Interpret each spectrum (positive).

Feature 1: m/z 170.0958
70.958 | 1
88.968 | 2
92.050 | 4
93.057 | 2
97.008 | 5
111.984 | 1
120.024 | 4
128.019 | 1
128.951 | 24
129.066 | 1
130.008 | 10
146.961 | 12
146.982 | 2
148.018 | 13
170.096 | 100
Ion formula probably C12H12N+. Observed at 313 s.

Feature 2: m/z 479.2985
99.044 | 11 <C5H7O2+>
110.885 | 5
113.059 | 5 <C6H9O2+>
191.106 | 100 <C12H15O2+>
197.134 | 5
205.059 | 6
220.125 | 5
269.191 | 18
271.206 | 22 <C19H27O+>
275.114 | 5
283.168 | 8
287.201 | 25 <C19H27O2+>
301.179 | 9 <C19H25O3+>
305.210 | 7 <C19H29O3+>
479.301 | 9 <precursor>
Ion formula probably C27H43O7+. Observed at 314 s.

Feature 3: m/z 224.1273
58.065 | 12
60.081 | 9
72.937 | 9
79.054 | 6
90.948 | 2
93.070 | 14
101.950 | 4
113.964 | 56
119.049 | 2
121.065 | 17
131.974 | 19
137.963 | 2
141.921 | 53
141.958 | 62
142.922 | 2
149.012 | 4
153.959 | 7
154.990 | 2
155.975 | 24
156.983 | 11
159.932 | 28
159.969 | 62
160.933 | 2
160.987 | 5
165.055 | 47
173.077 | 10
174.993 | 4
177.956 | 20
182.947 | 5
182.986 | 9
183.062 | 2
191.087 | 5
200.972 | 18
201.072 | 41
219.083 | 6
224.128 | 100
Ion formula probably C12H18NO3+. The call may need more than this one scan. Much of the strong signal is not assigned to this ion. Observed at 314 s.

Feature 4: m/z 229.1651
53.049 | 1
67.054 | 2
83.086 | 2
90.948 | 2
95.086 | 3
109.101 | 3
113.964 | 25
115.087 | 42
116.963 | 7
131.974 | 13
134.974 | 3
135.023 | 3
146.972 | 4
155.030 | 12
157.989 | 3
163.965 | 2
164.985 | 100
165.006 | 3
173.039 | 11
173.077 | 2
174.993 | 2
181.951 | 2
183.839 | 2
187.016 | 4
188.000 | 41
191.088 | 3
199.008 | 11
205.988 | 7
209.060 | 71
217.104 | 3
The ion is C10H21N4O2+. A better scan would help confirm this. Much of the strong signal is not assigned to this ion. Observed at 315 s.

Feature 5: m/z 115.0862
56.050 | 3 <C3H6N+>
58.065 | 21 <C3H8N+>
87.092 | 14 <C4H11N2+>
115.087 | 100 <precursor>
Tentatively 1,3-Dimethyl-2-imidazolidinone, CN1CCN(C)C1=O (C5H10N2O, [M+H]+). Observed at 317 s.
Chance of each structure for C5H10N2O [M+H]+: 68% 1,3-Dimethyl-2-imidazolidinone, CN1CCN(C)C1=O; 7% 1-methylpiperazin-2-one, CN1CCNCC1=O; 25% not listed

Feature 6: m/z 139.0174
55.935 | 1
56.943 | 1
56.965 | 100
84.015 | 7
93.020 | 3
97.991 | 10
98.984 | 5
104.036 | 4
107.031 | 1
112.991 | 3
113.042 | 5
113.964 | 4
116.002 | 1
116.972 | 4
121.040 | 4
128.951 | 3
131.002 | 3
Reads as calcium adduct ion (CaC4H7N2O+). Observed at 317 s.

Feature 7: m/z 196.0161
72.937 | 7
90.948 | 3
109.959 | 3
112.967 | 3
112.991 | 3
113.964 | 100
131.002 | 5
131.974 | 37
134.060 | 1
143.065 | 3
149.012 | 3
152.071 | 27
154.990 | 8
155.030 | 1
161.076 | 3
Reads as iron adduct ion (FeC6H10N3O+). Observed at 317 s.

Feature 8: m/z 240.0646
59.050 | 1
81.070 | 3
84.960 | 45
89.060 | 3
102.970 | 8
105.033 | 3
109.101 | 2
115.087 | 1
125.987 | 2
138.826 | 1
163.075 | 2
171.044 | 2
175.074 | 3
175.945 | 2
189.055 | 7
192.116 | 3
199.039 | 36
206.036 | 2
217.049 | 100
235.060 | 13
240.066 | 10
Reads as calcium adduct ion (CaC8H14N3O3+). Observed at 317 s.

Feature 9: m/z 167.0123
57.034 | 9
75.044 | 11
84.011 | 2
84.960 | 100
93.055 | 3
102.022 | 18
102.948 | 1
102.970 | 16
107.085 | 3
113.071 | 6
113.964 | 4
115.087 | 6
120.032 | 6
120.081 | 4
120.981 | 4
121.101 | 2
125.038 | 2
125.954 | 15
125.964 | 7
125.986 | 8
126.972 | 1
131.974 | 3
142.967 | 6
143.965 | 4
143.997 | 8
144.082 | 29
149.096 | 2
Reads as calcium adduct ion (CaC5H7N2O2+). Observed at 318 s.

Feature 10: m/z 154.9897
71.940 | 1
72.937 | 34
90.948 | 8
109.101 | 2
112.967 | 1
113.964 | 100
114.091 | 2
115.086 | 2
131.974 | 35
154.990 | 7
Reads as inorganic or metal-containing ion. Observed at 318 s.

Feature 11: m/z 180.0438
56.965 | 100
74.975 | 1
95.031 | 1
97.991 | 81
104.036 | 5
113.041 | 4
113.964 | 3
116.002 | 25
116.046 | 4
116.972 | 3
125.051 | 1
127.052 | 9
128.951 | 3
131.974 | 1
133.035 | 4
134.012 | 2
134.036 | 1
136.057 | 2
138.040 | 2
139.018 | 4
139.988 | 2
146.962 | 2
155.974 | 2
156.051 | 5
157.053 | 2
Reads as calcium adduct ion (CaC6H10N3O+). Observed at 318 s.

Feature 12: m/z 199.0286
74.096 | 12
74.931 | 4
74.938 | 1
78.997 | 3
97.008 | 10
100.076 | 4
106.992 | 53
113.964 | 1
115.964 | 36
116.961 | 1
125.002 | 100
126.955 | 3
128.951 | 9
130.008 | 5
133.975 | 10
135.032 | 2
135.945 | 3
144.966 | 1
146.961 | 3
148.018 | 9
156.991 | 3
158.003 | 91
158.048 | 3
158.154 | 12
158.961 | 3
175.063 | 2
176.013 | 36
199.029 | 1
No formula scored well. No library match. Observed at 319 s.

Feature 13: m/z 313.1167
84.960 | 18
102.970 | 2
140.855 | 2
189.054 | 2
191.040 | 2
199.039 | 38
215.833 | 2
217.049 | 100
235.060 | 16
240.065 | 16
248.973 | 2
Formula candidates: C17H17N2O4+ 0.76. Top candidate: [M+H]+ of C17H16N2O4. If C17H17N2O4+: assigned ions: 240.065 C14H10NO3+, 217.049 C12H9O4+, 199.039 C12H7O3+. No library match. Observed at 320 s.

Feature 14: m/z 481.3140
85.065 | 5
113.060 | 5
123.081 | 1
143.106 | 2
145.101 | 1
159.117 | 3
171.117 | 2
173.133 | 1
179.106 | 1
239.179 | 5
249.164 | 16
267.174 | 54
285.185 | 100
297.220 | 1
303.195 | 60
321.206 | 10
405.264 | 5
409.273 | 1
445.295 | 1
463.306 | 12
C27H45O7+; most likely C27H44O7 as [M+H]+. No structure assigned. Much of the strong signal is not assigned to this ion. Observed at 321 s.

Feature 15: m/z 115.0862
56.050 | 3 <C3H6N+>
58.065 | 21 <C3H8N+>
87.092 | 14 <C4H11N2+>
115.087 | 100 <precursor>
Tentatively 1,3-Dimethyl-2-imidazolidinone, CN1CCN(C)C1=O (C5H10N2O, [M+H]+). Observed at 322 s.
Chance of each structure for C5H10N2O [M+H]+: 68% 1,3-Dimethyl-2-imidazolidinone, CN1CCN(C)C1=O; 7% 1-methylpiperazin-2-one, CN1CCNCC1=O; 25% not listed

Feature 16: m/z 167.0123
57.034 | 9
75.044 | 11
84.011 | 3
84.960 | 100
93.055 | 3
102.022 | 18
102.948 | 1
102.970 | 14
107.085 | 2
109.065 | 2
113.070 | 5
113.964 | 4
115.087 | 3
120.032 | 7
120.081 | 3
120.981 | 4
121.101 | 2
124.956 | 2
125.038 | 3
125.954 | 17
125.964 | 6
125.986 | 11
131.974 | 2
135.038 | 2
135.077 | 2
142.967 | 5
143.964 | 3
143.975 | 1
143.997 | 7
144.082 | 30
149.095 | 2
Reads as calcium adduct ion (CaC5H7N2O2+). Observed at 323 s.

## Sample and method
Species: Ceratotherium simum
Acquired on: Q Exactive
Study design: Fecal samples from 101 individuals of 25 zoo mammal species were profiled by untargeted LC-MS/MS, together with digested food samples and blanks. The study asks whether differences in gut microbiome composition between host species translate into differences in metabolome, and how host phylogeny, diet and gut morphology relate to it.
Run details: method: LC-MS/MS, Q Exactive, DDA; material: feces; extract: 50% methanol
Dataset: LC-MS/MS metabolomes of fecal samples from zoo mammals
